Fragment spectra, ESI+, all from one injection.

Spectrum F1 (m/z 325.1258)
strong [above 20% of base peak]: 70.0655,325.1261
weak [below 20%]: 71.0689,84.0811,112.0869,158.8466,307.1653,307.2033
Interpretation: Low-mass fragments fit 112.0869 C5H10N3+, 84.0811 C5H10N+, 70.0655 C4H8N+. Often a marker: 70.0655 (proline immonium); isomers are possible. Candidate ion formulas, none certain: C12H17N6O5+, score 0.42. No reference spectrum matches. Retention 77 s.

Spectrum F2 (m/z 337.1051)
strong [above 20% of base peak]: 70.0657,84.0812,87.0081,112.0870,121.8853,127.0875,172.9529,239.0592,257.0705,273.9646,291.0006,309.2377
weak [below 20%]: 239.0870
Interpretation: Low-mass fragments fit 112.0870 C5H10N3+, 87.0081 C3H3O3+, 84.0812 C5H10N+, 70.0657 C4H8N+. Often a marker: 84.0812 (lysine or pipecolate immonium), 70.0657 (proline immonium); isomers are possible. Formula: undetermined. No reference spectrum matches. Retention 87 s.

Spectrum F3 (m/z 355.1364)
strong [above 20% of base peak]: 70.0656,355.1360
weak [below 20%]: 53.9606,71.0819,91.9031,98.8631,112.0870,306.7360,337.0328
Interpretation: Low-mass fragments fit 112.0870 C5H10N3+, 70.0656 C4H8N+. Often a marker: 70.0656 (proline immonium); isomers are possible. Formula: undetermined. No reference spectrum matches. Retention 90 s.

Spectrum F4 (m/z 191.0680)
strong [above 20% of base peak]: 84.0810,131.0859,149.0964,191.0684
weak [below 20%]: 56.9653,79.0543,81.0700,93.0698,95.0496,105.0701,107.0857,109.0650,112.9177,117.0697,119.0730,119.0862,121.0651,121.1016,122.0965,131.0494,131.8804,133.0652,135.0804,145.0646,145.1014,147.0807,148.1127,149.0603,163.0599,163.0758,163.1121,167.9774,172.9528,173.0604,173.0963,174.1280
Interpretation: Low-mass fragments fit 135.0804 C9H11O+, 121.0651 C8H9O+, 119.0862 C9H11+, 109.0650 C7H9O+, 107.0857 C8H11+, 105.0701 C8H9+, 95.0496 C6H7O+, 93.0698 C7H9+, 84.0810 C5H10N+, 81.0700 C6H9+, 79.0543 C6H7+. Often a marker: 84.0810 (lysine or pipecolate immonium); isomers are possible. Formula: undetermined. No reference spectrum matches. Retention 92 s.

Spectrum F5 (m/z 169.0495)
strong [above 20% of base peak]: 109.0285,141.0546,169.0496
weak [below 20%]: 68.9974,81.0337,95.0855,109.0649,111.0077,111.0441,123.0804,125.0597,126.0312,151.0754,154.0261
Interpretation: Likely formula C8H8O4 ([M+H]+, ion C8H9O4+). Estimated probability 0.82. Retention 95 s.
Possible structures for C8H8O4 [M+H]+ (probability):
  0.30 2,6-Dimethoxyquinone, COC1=CC(=O)C=C(OC)C1=O
  0.17 2,5-Dimethoxy-1,4-benzoquinone, COC1=CC(=O)C(OC)=CC1=O
  0.09 4,5-dimethoxycyclohexa-3,5-diene-1,2-dione, COC1=CC(=O)C(=O)C=C1OC
  0.05 3,5-dimethoxycyclohexa-3,5-diene-1,2-dione, COC1=CC(=O)C(=O)C(OC)=C1
  0.39 other
Peak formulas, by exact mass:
  81.0337 C5H5O+ (C3H4O3 lost)
  109.0285 C6H5O2+ (C2H4O2 lost)
  111.0441 C6H7O2+ (C2H2O2 lost)
  126.0312 C6H6O3+•
  141.0546 C7H9O3+ (CO lost)
  169.0496 C8H9O4+ precursor

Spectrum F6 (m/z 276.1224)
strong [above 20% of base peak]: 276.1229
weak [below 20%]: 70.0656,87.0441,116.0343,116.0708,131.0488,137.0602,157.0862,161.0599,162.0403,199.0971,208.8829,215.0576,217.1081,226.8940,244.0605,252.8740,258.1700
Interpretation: Low-mass fragments fit 157.0862 C8H13O3+, 137.0602 C8H9O2+, 116.0708 C5H10NO2+, 116.0343 C4H6NO3+, 87.0441 C4H7O2+, 70.0656 C4H8N+. Often a marker: 70.0656 (proline immonium); isomers are possible. Formula: undetermined. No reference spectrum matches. Retention 97 s.

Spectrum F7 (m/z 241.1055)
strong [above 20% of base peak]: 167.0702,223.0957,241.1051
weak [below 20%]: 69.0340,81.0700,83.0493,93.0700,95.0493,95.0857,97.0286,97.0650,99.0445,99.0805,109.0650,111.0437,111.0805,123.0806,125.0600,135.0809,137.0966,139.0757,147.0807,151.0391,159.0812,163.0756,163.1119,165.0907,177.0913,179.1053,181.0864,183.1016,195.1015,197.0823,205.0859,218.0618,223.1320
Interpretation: Best ion formula, uncertain: C10H18NaO5+. This scan alone may not settle the call. Estimated probability 0.59. Retention 97 s.
Peak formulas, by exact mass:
  69.0340 C4H5O+
  81.0700 C6H9+
  83.0493 C5H7O+
  93.0700 C7H9+
  95.0493 C6H7O+
  95.0857 C7H11+
  97.0286 C5H5O2+
  97.0650 C6H9O+
  99.0445 C5H7O2+
  99.0805 C6H11O+
  109.0650 C7H9O+
  111.0437 C6H7O2+
  111.0805 C7H11O+
  123.0806 C8H11O+
  125.0600 C7H9O2+
  135.0809 C9H11O+
  137.0966 C9H13O+
  139.0757 C8H11O2+
  147.0807 C10H11O+ (H7NaO4 lost)
  163.0756 C10H11O2+ (H7NaO3 lost)
  165.0907 C10H13O2+ (H5NaO3 lost)
  167.0702 C9H11O3+ (CH7NaO2 lost)
  179.1053 C9H16NaO2+ (CH2O3 lost)
  181.0864 C10H13O3+ (H5NaO2 lost)
  183.1016 C10H15O3+ (H3NaO2 lost)
  241.1051 C10H18NaO5+ precursor

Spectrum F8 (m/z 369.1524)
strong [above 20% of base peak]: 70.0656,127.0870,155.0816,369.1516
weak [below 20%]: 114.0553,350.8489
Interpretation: Low-mass fragments fit 155.0816 C7H11N2O2+, 127.0870 C6H11N2O+, 114.0553 C5H8NO2+, 70.0656 C4H8N+. Often a marker: 70.0656 (proline immonium); isomers are possible. Candidate ion formulas, none certain: C14H21N6O6+, score 0.20. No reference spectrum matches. Retention 101 s.

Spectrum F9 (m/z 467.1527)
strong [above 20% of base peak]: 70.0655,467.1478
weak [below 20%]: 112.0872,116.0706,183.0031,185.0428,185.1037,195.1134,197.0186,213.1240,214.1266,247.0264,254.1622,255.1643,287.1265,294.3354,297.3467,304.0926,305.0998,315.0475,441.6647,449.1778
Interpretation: Losses from the precursor: C6H10O5 to 305.0998. Low-mass fragments fit 116.0706 C5H10NO2+, 112.0872 C5H10N3+, 70.0655 C4H8N+. Often a marker: 70.0655 (proline immonium); isomers are possible. Formula: undetermined. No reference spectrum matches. Retention 102 s.

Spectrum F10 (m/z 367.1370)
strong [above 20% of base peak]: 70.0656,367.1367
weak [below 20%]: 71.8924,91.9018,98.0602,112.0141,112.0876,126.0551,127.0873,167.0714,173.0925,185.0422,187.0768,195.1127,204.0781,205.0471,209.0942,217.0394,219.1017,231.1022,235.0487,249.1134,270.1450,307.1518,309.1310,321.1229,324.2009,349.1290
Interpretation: Low-mass fragments fit 173.0925 C7H13N2O3+, 127.0873 C6H11N2O+, 126.0551 C6H8NO2+, 98.0602 C5H8NO+, 70.0656 C4H8N+. Often a marker: 70.0656 (proline immonium); isomers are possible. Formula: undetermined. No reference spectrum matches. Retention 117 s.

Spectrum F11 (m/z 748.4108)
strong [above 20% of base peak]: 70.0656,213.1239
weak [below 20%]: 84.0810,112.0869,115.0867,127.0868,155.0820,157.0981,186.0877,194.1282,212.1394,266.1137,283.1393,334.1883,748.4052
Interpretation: Low-mass fragments fit 155.0820 C7H11N2O2+, 127.0868 C6H11N2O+, 115.0867 C5H11N2O+, 112.0869 C5H10N3+, 84.0810 C5H10N+, 70.0656 C4H8N+. Often a marker: 70.0656 (proline immonium); isomers are possible. Formula: undetermined. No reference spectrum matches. Retention 125 s.

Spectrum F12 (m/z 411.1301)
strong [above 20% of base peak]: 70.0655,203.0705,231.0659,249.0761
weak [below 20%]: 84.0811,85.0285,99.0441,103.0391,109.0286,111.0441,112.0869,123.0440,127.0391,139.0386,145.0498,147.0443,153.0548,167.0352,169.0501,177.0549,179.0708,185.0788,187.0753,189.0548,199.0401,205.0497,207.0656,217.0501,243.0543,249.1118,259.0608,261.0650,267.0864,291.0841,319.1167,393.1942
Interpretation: Losses from the precursor: C6H10O5 to 249.0761, C6H12O6 to 231.0659. Candidate ion formulas, none certain: C20H19N4O6+, score 0.78. The first would be C20H18N4O6 as [M+H]+. Assuming C20H19N4O6+: peaks explained: 267.0864 C13H15O6+, 249.0761 C13H13O5+, 217.0501 C12H9O4+, 207.0656 C11H11O4+, 205.0497 C11H9O4+, 203.0705 C12H11O3+, 199.0401 C12H7O3+, 189.0548 C11H9O3+, 179.0708 C10H11O3+, 177.0549 C10H9O3+, 147.0443 C9H7O2+, 145.0498 C6H9O4+, 139.0386 C7H7O3+, 127.0391 C6H7O3+, 112.0869 C5H10N3+, 111.0441 C6H7O2+, 109.0286 C6H5O2+, 103.0391 C4H7O3+, 99.0441 C5H7O2+, 85.0285 C4H5O2+, 70.0655 C4H8N+. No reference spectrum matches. Retention 129 s.

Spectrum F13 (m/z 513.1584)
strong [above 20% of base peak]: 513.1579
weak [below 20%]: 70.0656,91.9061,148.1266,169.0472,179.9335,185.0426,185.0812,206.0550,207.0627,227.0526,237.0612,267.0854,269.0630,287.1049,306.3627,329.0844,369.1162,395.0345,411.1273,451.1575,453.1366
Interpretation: Losses from the precursor: C2H4O2 to 453.1366. Low-mass fragments fit 70.0656 C4H8N+. Often a marker: 70.0656 (proline immonium); isomers are possible. Formula: undetermined. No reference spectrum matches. Retention 130 s.

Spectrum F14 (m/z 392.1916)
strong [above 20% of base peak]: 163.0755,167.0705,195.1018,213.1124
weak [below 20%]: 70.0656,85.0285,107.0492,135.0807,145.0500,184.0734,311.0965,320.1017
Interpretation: [M+NH4]+ of C17H26O9; a weak lead is Dihydrosyringin, COc1cc(CCCO)cc(OC)c1OC1OC(CO)C(O)C(O)C1O or something close to it. Likely class: Organooxygen compounds. Estimated probability 0.60. Retention 131 s.
Possible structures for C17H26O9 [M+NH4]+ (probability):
  0.60 Dihydrosyringin, COc1cc(CCCO)cc(OC)c1OC1OC(CO)C(O)C(O)C1O
  0.40 other
Peak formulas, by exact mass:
  107.0492 C7H7O+
  135.0807 C9H11O+
  163.0755 C10H11O2+
  167.0705 C9H11O3+
  195.1018 C11H15O3+
  213.1124 C11H17O4+

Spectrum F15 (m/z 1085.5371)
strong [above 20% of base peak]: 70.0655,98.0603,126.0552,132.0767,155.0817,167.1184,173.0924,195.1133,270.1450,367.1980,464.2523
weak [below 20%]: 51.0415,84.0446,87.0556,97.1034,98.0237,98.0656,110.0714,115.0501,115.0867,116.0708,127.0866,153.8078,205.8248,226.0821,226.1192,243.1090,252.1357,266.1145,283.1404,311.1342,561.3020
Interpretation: Low-mass fragments fit 173.0924 C7H13N2O3+, 167.1184 C9H15N2O+, 155.0817 C7H11N2O2+, 127.0866 C6H11N2O+, 126.0552 C6H8NO2+, 116.0708 C5H10NO2+, 115.0867 C5H11N2O+, 115.0501 C4H7N2O2+, 98.0603 C5H8NO+, 87.0556 C3H7N2O+, 84.0446 C4H6NO+, 70.0655 C4H8N+. Often a marker: 70.0655 (proline immonium); isomers are possible. Formula: undetermined. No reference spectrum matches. Retention 132 s.

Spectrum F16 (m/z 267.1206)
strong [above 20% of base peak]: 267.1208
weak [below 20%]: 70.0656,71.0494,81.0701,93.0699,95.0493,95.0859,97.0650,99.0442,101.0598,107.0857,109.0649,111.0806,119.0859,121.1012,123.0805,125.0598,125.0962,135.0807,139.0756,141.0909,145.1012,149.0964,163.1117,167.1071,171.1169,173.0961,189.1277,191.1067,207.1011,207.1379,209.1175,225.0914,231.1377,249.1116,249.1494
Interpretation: Low-mass fragments fit 167.1071 C10H15O2+, 141.0909 C8H13O2+, 125.0962 C8H13O+, 125.0598 C7H9O2+, 123.0805 C8H11O+, 121.1012 C9H13+, 111.0806 C7H11O+, 109.0649 C7H9O+, 107.0857 C8H11+, 101.0598 C5H9O2+, 99.0442 C5H7O2+, 97.0650 C6H9O+, 95.0859 C7H11+, 95.0493 C6H7O+, 93.0699 C7H9+, 81.0701 C6H9+, 71.0494 C4H7O+, 70.0656 C4H8N+. Often a marker: 70.0656 (proline immonium); isomers are possible. Formula: undetermined. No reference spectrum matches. Retention 136 s.

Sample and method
Sample origin: Homo sapiens
Acquired on: Q Exactive
Extract: methanol-water (4:1)
Material: saliva swab
Time: day 25
Treatment: bacteriophage therapy with antibiotics
Clinical group: Staphylococcus aureus device infection
Method: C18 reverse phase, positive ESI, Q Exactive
Title: Bacteriophage
Tags: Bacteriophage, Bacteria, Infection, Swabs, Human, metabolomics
